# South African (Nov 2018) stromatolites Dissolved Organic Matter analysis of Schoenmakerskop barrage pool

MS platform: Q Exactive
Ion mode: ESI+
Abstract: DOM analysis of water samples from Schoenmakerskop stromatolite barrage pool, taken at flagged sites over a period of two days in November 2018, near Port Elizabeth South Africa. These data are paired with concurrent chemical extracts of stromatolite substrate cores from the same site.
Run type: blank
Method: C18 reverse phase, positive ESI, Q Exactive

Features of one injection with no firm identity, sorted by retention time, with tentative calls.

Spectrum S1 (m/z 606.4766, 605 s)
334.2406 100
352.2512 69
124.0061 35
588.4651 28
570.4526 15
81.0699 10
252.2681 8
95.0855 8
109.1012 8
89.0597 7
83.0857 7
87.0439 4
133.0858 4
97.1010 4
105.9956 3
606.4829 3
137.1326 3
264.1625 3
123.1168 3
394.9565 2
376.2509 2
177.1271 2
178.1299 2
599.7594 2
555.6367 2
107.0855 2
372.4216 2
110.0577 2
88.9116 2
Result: Ion C33H68NO6S+, likely [M+H]+ of C33H67NO6S; structure open.
Ranked candidates for C33H67NO6S [M+H]+: 0.07 CC(C)CCCCCCCCCCCC(O)C(=O)NC(CS(=O)(=O)O)C(O)CCCCCCCCCCCC(C)C (in silico); 0.04 CCCCCCCCCCCCCCC(O)C(=O)NC(CS(=O)(=O)O)C(O)CCCCCCCCCCCCCC; 0.89 not listed
Assigned peaks: m/z 81.0699 C6H9+; m/z 83.0857 C6H11+; m/z 87.0439 C4H7O2+; m/z 95.0855 C7H11+; m/z 109.1012 C8H13+; m/z 124.0061 C2H6NO3S+; m/z 252.2681 C17H34N+; m/z 334.2406 C17H36NO3S+; m/z 352.2512 C17H38NO4S+; m/z 588.4651 C33H66NO5S+ (loss of H2O); m/z 606.4829 precursor

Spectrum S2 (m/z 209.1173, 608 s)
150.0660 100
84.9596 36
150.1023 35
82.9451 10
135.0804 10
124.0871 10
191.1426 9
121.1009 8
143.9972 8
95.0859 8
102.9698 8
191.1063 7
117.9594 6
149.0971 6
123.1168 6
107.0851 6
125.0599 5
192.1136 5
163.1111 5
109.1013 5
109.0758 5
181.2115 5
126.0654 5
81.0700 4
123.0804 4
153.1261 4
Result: Ion formula probably C12H17O3+.

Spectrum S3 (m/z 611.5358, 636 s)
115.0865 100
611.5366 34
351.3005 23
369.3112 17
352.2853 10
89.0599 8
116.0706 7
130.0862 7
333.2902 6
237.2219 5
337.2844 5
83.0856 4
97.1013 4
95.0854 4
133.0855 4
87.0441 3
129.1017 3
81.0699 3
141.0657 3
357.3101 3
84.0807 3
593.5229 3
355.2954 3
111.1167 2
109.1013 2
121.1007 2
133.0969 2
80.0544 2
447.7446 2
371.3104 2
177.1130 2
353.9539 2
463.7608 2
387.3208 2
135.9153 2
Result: [M+H]+ of C36H70N2O5; a weak lead is 5-amino-2-(7-octadecanoyloxytridecanoylamino)pentanoic acid, CCCCCCCCCCCCCCCCCC(=O)OC(CCCCCC)CCCCCC(=O)NC(CCCN)C(=O)O or something close to it.
Assigned peaks: m/z 83.0856 C6H11+; m/z 115.0865 C5H11N2O+; m/z 116.0706 C5H10NO2+; m/z 130.0862 C6H12NO2+; m/z 237.2219 C16H29O+; m/z 333.2902 C21H37N2O+; m/z 337.2844 C20H37N2O2+; m/z 351.3005 C21H39N2O2+; m/z 352.2853 C21H38NO3+; m/z 369.3112 C21H41N2O3+; m/z 611.5366 precursor

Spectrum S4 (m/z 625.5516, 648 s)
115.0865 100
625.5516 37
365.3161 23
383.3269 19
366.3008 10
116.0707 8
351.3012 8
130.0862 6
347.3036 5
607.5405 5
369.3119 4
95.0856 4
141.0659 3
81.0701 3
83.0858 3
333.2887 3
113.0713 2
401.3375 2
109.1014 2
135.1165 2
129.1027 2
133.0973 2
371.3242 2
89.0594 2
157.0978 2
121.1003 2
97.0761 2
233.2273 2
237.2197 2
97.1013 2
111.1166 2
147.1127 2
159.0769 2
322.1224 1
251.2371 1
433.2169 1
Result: Ion C37H73N2O5+, likely [M+H]+ of C37H72N2O5; structure open.
Ranked candidates for C37H72N2O5 [M+H]+: 0.14 Ornithine-containing lipid, CC(C)CCCCCCCCCCCC(=O)OC(CCCCCCCCCCCC(C)C)CC(=O)NC(CCCN)C(=O)O; 0.04 CCCCCCCCCCCCCCCC(=O)OC(CCCCCCCC)CCCCCCC(=O)NC(CCCN)C(=O)O; 0.82 not listed
Assigned peaks: m/z 115.0865 C5H11N2O+; m/z 116.0707 C5H10NO2+; m/z 130.0862 C6H12NO2+; m/z 351.3012 C21H39N2O2+; m/z 365.3161 C22H41N2O2+; m/z 366.3008 C22H40NO3+; m/z 383.3269 C22H43N2O3+; m/z 607.5405 C37H71N2O4+ (loss of H2O); m/z 625.5516 precursor

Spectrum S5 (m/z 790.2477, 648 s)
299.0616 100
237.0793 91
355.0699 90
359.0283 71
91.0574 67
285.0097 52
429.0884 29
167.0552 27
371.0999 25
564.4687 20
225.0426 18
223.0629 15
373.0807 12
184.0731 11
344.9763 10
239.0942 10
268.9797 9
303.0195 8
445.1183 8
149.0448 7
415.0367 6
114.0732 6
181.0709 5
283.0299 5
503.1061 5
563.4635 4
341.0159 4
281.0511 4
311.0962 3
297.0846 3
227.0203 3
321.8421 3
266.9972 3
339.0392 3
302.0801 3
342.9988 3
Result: Likely siloxane background ion.

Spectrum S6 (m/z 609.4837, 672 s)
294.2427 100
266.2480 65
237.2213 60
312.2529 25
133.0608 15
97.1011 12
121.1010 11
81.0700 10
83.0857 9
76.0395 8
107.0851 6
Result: Ion formula probably C35H65N2O6+.
Assigned peaks: m/z 76.0395 C2H6NO2+; m/z 81.0700 C6H9+; m/z 83.0857 C6H11+; m/z 97.1011 C7H13+; m/z 107.0851 C8H11+; m/z 121.1010 C9H13+; m/z 133.0608 C4H9N2O3+; m/z 237.2213 C16H29O+; m/z 266.2480 C17H32NO+; m/z 294.2427 C18H32NO2+; m/z 312.2529 C18H34NO3+

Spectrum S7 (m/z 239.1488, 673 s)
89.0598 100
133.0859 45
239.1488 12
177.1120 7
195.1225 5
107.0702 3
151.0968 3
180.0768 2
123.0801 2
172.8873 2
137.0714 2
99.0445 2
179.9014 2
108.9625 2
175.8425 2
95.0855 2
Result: [M+H]+ of C10H22O6; probably pentaethylene glycol, OCCOCCOCCOCCOCCO or a near isomer.
Ranked candidates for C10H22O6 [M+H]+: 0.45 pentaethylene glycol, OCCOCCOCCOCCOCCO; 0.55 not listed
Assigned peaks: m/z 89.0598 C4H9O2+; m/z 133.0859 C6H13O3+; m/z 177.1120 C8H17O4+ (loss of C2H6O2); m/z 195.1225 C8H19O5+ (loss of C2H4O); m/z 239.1488 precursor

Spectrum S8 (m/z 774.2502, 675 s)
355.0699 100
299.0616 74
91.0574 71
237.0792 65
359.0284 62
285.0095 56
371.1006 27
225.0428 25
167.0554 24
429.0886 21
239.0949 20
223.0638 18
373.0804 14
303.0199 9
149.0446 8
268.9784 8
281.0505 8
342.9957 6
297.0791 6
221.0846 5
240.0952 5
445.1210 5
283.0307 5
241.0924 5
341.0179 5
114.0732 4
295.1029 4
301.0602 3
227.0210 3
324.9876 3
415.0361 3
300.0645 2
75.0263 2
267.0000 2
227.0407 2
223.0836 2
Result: Likely siloxane background ion.
